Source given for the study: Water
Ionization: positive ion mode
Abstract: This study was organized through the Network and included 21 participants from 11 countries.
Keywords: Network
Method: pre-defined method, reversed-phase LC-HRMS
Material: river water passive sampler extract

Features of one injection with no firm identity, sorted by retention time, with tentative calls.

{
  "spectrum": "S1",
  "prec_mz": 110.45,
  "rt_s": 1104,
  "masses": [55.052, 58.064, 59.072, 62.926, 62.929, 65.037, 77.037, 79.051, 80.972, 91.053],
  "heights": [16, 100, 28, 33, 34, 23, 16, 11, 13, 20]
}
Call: Formula: undetermined. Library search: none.

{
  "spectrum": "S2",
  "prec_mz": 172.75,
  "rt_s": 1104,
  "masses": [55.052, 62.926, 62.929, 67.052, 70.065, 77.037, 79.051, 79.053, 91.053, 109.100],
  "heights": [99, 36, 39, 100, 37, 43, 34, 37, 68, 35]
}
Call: Formula: undetermined. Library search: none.

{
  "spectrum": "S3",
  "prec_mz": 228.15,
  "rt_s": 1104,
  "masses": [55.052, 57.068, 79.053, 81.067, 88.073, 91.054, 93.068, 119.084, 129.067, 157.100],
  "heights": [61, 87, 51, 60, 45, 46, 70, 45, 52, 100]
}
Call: Small ions: 91.054 C7H7+. Formula: undetermined. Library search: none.

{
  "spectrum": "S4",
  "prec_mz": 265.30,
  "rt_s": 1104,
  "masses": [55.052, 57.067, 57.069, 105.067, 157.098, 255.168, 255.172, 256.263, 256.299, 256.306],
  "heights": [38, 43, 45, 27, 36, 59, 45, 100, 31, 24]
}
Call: Formula: undetermined. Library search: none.

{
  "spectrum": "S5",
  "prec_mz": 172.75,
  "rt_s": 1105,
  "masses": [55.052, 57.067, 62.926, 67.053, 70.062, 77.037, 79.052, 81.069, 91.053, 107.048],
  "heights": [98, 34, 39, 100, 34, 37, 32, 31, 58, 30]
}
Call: Formula: undetermined. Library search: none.

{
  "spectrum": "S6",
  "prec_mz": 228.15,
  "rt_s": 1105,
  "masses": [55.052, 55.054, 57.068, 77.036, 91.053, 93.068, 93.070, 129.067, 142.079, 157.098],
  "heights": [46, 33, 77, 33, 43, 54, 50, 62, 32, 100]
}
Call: Small ions: 93.070 C7H9+, 55.054 C4H7+. Formula: undetermined. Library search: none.

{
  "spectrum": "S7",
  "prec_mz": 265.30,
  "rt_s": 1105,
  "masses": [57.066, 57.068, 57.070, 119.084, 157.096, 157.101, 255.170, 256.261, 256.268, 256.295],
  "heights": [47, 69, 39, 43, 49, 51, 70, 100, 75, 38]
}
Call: Formula: undetermined. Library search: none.

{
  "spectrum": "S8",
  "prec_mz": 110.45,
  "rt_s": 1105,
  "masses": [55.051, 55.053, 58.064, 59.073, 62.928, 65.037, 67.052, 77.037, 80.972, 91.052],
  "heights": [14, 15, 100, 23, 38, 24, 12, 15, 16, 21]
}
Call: Formula: undetermined. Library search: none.

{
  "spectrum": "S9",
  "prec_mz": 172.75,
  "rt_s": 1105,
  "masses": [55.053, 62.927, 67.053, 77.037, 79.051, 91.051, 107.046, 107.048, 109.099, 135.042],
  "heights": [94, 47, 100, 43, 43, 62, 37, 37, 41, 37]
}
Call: Formula: undetermined. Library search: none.

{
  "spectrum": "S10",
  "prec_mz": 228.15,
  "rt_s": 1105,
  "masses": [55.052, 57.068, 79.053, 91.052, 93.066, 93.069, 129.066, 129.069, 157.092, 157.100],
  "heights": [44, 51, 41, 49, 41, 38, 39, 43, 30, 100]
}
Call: Formula: undetermined. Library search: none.

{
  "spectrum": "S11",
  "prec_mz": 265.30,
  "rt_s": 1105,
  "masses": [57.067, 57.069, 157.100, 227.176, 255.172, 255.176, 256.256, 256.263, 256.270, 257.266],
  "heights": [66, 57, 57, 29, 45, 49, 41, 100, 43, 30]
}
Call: Formula: undetermined. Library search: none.

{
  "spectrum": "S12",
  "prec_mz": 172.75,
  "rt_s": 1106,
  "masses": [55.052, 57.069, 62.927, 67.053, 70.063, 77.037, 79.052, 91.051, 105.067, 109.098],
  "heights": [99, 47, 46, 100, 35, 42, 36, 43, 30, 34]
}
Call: Formula: undetermined. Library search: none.

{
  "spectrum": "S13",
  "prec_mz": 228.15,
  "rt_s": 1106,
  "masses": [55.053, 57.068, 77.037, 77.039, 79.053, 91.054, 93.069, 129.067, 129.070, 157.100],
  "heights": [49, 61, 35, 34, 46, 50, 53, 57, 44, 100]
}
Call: Small ions: 129.070 C10H9+. Formula: undetermined. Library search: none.

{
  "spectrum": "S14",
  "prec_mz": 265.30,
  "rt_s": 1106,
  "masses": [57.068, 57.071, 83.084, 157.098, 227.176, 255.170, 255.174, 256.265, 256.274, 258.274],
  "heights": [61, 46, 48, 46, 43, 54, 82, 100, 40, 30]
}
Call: Formula: undetermined. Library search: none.

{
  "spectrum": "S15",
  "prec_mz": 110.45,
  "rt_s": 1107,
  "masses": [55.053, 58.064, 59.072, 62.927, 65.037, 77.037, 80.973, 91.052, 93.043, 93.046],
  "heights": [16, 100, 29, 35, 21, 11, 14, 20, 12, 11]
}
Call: Formula: undetermined. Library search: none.
